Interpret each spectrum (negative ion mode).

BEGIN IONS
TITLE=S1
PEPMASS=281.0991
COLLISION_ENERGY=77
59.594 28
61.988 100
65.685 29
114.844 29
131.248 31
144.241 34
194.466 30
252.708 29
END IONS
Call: Ion formula probably C9H17N2O8-. Elutes at 6.2 min.

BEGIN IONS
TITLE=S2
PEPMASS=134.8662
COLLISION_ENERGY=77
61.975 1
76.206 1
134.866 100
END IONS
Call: Reads as inorganic or metal-containing ion. This scan alone may not settle the call. Elutes at 6.3 min.

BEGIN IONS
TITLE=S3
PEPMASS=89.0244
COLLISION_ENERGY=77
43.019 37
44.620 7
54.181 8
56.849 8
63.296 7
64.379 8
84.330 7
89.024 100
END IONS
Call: Composition C3H5O3-; not identified further. This scan alone may not settle the call. Elutes at 6.2 min.

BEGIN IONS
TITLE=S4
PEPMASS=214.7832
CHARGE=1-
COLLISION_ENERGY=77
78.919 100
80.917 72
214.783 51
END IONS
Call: Reads as inorganic or metal-containing ion. This scan alone may not settle the call. Elutes at 6.2 min.

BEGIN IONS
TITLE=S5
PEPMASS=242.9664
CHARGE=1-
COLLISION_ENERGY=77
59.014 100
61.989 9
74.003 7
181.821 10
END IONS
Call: Likely formula C9H9BrO3 ([M-H]-, ion C9H8BrO3-). This scan alone may not settle the call. Elutes at 6.2 min.
Candidates for C9H9BrO3 [M-H]-, with the chance of each: (3-bromo-4-hydroxyphenyl)methyl acetate, CC(=O)OCc1ccc(O)c(Br)c1 (0.11); (3-bromo-2-hydroxyphenyl)methyl acetate, CC(=O)OCc1cccc(Br)c1O (0.03); something else (0.86)
Peak formulas, by exact mass: 59.014: C2H3O2-

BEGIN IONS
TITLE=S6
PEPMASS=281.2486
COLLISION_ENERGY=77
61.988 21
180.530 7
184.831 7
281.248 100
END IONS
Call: Composition C18H33O2-; not identified further. This scan alone may not settle the call. The spectrum may be mixed. Elutes at 6.2 min.

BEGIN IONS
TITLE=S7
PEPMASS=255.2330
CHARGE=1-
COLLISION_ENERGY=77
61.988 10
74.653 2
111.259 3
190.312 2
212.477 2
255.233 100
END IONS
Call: Composition C16H31O2-; not identified further. This scan alone may not settle the call. Elutes at 6.2 min.

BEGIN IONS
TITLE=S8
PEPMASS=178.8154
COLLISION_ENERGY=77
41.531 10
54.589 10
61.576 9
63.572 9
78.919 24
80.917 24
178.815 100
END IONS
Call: Reads as inorganic or metal-containing ion. This scan alone may not settle the call. Elutes at 6.2 min.

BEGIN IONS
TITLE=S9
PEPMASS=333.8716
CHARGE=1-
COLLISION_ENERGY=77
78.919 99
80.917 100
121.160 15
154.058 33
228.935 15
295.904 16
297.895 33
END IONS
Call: Reads as inorganic or metal-containing ion. Elutes at 6.2 min.

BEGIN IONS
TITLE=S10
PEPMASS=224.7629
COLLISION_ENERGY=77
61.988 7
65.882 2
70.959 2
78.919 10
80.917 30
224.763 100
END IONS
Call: Reads as inorganic or metal-containing ion. Elutes at 6.2 min.

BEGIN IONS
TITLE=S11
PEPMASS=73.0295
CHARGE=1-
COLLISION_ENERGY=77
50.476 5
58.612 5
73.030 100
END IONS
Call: Composition C3H5O2-; not identified further. This scan alone may not settle the call. Elutes at 6.2 min.

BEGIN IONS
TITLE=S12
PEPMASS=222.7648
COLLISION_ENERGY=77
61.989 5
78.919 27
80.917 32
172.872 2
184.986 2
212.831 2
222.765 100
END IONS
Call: Reads as inorganic or metal-containing ion. This scan alone may not settle the call. Elutes at 6.2 min.

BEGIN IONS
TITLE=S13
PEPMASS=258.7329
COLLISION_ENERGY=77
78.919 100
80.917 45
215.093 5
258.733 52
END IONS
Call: Reads as inorganic or metal-containing ion. This scan alone may not settle the call. Elutes at 6.2 min.

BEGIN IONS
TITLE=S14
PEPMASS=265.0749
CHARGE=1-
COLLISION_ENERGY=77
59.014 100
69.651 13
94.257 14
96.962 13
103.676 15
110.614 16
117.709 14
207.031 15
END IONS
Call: Ion formula probably C10H17O6S-. Much of the strong signal is not assigned to this ion. Elutes at 6.2 min.

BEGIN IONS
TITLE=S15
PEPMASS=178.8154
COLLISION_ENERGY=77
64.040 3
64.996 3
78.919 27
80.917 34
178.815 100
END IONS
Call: Reads as inorganic or metal-containing ion. Elutes at 6.2 min.

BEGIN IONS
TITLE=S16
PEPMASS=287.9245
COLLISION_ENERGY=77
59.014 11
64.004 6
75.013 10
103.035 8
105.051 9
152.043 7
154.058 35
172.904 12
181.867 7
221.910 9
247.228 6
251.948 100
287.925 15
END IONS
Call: Losses from the precursor: HCl to 251.948. No confident formula. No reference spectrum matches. Elutes at 6.2 min.

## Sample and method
Sample origin: Escherichia coli
Instrument: Thermo Orbitrap Exploris 240
Sample: time: 4 h; treatment: untreated growth control; material: bacterial cell pellet; strain: clinical isolate
Title: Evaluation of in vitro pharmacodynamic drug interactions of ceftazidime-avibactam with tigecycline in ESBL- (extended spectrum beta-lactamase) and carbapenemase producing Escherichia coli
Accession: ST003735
